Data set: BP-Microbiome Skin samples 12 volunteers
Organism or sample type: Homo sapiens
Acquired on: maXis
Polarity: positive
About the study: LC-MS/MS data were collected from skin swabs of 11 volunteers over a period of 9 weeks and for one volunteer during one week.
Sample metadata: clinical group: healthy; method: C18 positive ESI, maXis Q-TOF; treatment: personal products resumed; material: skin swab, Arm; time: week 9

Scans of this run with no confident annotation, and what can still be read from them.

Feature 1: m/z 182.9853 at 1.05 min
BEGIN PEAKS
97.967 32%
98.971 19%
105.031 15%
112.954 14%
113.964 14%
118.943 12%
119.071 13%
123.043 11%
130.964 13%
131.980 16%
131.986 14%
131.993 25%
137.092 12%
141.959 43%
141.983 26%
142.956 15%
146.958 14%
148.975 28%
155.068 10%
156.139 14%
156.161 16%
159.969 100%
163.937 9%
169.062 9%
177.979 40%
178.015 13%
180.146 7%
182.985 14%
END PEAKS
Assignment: Likely inorganic or metal-containing ion. A better scan would help confirm this.

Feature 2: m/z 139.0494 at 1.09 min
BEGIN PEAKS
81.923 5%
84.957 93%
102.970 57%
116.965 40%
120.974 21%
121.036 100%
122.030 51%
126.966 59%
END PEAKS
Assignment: Tentative composition C6H7N2O2+. A better scan would help confirm this. Much of the strong signal is not assigned to this ion.

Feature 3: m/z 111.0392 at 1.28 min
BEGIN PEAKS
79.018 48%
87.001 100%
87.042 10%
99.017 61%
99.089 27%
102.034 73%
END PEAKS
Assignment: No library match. No formula scored well.

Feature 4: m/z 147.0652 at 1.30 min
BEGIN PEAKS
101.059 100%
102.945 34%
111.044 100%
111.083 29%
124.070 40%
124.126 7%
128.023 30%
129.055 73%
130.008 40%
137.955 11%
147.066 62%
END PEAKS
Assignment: Likely formula C6H10O4 ([M+H]+, ion C6H11O4+). A better scan would help confirm this.
Candidates for C6H10O4 [M+H]+, with the chance of each: adipic acid, O=C(O)CCCCC(=O)O 14%; 3-hydroxy-5-(hydroxymethyl)-4-methyloxolan-2-one, CC1C(CO)OC(=O)C1O 4%; 2-methylideneoxane-3,4,5-triol, C=C1OCC(O)C(O)C1O 3%; something else 79%
Fragment ions: 147.066 = C6H11O4+ precursor; 129.055 = C6H9O3+ (loss of H2O); 111.044 = C6H7O2+ (loss of 2 H2O); 101.059 = C5H9O2+ (loss of CH2O2)

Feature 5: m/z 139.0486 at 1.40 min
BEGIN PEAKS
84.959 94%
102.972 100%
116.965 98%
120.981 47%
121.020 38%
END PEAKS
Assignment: Likely inorganic or metal-containing ion.

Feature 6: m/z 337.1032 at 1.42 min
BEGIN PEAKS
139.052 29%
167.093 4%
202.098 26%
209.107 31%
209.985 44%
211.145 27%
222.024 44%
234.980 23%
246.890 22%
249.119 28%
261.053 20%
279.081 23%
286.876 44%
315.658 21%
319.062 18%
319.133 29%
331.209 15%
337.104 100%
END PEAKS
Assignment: Tentative composition C18H18NaO5+. Another ion of the same compound would help confirm this. Much of the strong signal is not assigned to this ion.

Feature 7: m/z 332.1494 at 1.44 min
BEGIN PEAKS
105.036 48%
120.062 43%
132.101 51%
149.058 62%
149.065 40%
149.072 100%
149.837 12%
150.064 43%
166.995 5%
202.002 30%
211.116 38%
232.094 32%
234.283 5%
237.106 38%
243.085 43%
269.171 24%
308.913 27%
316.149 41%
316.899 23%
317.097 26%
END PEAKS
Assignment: Tentative composition C18H22NO5+. A better scan would help confirm this. Much of the strong signal is not assigned to this ion.

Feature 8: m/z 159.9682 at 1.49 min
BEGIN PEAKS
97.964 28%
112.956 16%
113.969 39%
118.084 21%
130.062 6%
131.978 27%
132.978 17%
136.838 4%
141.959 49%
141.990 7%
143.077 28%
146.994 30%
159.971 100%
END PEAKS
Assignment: Likely inorganic or metal-containing ion. A better scan would help confirm this.

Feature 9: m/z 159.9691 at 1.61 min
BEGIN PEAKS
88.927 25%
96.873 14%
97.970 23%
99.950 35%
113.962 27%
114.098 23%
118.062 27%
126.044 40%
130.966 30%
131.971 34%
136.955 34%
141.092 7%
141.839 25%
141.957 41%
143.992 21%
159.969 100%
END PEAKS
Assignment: Tentative composition C4H2NO4S+. A better scan would help confirm this.

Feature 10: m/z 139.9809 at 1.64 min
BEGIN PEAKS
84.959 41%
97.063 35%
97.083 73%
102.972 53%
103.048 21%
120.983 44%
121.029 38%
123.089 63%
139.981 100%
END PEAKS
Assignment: Likely inorganic or metal-containing ion. A better scan would help confirm this.

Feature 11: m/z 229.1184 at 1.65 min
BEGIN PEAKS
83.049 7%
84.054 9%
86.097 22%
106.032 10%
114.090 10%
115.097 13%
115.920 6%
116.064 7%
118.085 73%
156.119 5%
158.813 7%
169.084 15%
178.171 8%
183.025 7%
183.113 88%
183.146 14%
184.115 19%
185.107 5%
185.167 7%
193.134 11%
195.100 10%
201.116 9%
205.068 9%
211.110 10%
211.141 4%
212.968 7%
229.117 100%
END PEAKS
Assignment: Likely formula C10H16N2O4 ([M+H]+, ion C10H17N2O4+). Likely class: Carboxylic acids and derivatives.
Candidates for C10H16N2O4 [M+H]+, with the chance of each: Pyroglutamylvaline, CC(C)C(NC(=O)C1CCC(=O)N1)C(=O)O 21%; something else 79%
Fragment ions: 229.117 = C10H17N2O4+ precursor; 183.113 = C9H15N2O2+ (loss of CH2O2); 118.085 = C5H12NO2+; 114.090 = C6H12NO+; 86.097 = C5H12N+; 83.049 = C5H7O+

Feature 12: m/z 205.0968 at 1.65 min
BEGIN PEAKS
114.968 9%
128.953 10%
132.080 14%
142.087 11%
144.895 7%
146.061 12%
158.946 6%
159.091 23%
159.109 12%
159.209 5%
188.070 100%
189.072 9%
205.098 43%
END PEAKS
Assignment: [M+H]+ of C11H12N2O2, probably Tryptophan, NC(Cc1c[nH]c2ccccc12)C(=O)O. Likely class: Indoles and derivatives.
Candidates for C11H12N2O2 [M+H]+, with the chance of each: Tryptophan, NC(Cc1c[nH]c2ccccc12)C(=O)O 74%; something else 26%
Fragment ions: 205.098 = C11H13N2O2+ precursor; 188.070 = C11H10NO2+ (loss of NH3); 159.091 = C10H11N2+ tryptophan immonium; 146.061 = C9H8NO+ (loss of C2H5NO); 132.080 = C9H10N+ (*Cc1c[nH]c2ccccc12)

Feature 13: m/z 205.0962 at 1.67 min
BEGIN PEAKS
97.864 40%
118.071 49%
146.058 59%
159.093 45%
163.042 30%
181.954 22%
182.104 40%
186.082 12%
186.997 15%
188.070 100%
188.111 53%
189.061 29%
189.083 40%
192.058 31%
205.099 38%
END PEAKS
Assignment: Likely formula C11H12N2O2 ([M+H]+, ion C11H13N2O2+). Much of the strong signal is not assigned to this ion.

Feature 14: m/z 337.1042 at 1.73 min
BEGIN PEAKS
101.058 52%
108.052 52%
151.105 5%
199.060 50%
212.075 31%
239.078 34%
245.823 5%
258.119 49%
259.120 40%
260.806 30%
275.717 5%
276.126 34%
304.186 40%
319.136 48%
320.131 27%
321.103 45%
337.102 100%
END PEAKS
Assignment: Tentative composition C18H18NaO5+. Another ion of the same compound would help confirm this. Much of the strong signal is not assigned to this ion.

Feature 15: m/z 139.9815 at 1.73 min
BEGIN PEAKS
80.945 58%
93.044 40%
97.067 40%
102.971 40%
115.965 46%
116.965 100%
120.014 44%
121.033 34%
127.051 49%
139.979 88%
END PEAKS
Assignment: Likely inorganic or metal-containing ion. A better scan would help confirm this.

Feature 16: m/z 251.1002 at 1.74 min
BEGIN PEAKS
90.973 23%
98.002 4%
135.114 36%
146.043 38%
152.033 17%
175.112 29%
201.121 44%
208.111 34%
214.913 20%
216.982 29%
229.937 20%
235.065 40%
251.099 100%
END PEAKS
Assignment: Tentative composition C10H16N2NaO4+. Another ion of the same compound would help confirm this. Much of the strong signal is not assigned to this ion.

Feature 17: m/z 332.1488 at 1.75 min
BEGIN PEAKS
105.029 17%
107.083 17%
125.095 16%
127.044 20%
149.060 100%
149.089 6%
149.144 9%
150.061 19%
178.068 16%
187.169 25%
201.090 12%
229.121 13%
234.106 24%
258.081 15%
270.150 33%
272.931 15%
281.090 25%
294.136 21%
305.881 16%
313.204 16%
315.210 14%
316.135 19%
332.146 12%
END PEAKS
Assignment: Tentative composition C18H22NO5+. Much of the strong signal is not assigned to this ion.

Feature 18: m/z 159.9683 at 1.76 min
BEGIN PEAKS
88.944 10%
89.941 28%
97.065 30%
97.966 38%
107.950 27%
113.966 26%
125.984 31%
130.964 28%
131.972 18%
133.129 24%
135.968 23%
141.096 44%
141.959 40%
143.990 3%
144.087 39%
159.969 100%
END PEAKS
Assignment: Likely inorganic or metal-containing ion. A better scan would help confirm this.

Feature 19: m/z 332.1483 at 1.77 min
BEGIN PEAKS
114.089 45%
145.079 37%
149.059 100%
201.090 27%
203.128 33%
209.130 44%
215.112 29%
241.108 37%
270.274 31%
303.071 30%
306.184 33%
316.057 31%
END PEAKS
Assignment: Tentative composition C18H22NO5+. A better scan would help confirm this.
